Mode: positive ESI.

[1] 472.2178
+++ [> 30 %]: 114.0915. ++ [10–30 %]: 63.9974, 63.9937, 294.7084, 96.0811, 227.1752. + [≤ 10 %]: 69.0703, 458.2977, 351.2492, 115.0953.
Small ions: 114.0915 C6H12NO+, 96.0811 C6H10N+, 69.0703 C5H9+. RT 122 s.

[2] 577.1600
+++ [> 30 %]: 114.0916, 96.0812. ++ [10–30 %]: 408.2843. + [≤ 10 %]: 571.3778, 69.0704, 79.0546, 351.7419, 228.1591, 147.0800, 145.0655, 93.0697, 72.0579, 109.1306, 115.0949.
Small ions: 114.0916 C6H12NO+, 96.0812 C6H10N+, 79.0546 C6H7+, 69.0704 C5H9+. RT 157 s.

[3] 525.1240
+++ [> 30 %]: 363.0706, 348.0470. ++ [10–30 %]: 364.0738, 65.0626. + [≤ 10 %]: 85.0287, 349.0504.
Small ions: 85.0287 C4H5O2+. RT 106 s.

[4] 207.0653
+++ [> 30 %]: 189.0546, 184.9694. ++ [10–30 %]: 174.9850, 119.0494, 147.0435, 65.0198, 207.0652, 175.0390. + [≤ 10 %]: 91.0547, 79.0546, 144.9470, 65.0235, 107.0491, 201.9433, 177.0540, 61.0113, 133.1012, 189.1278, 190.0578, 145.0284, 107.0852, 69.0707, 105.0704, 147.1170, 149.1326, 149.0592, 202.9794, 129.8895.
Small ions: 107.0491 C7H7O+, 91.0547 C7H7+, 79.0546 C6H7+. RT 68 s.

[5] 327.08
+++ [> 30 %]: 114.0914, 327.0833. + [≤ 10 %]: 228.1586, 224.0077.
Small ions: 114.0914 C6H12NO+. RT 161 s.

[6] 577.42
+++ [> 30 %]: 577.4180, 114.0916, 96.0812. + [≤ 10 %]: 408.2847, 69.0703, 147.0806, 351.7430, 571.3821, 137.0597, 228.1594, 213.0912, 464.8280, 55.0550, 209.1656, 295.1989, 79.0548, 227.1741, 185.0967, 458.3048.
Small ions: 114.0916 C6H12NO+, 96.0812 C6H10N+, 69.0703 C5H9+. RT 156 s.

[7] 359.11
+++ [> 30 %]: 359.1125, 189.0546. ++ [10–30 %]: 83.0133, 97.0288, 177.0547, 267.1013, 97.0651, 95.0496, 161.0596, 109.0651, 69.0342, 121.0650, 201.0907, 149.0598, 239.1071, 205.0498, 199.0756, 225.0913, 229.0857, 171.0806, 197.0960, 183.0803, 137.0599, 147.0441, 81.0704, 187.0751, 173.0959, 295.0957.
Small ions: 121.0650 C8H9O+, 109.0651 C7H9O+, 97.0651 C6H9O+, 97.0288 C5H5O2+, 95.0496 C6H7O+, 83.0133 C4H3O2+, 81.0704 C6H9+, 69.0342 C4H5O+. RT 121 s.

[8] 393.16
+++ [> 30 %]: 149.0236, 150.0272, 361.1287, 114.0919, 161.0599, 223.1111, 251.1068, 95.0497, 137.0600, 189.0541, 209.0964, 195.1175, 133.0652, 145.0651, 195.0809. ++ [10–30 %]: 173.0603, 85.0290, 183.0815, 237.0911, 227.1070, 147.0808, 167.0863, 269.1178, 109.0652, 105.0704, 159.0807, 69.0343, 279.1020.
Small ions: 167.0863 C13H11+, 114.0919 C6H12NO+, 109.0652 C7H9O+, 105.0704 C8H9+, 95.0497 C6H7O+, 85.0290 C4H5O2+. RT 162 s.

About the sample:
Species: Euphorbiaceae
Mass spectrometer: Q-Exactive Plus
Preparation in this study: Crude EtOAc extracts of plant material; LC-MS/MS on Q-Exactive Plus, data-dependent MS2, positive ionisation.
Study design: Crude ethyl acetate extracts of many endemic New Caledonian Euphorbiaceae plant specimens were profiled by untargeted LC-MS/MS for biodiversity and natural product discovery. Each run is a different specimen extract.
Extract: ethyl acetate
Material: plant crude extract
Method: Q-Exactive Plus, ddMS2, positive mode
Setting: New Caledonia
Title: New Caledonian Euphorbiaceae part2
Repository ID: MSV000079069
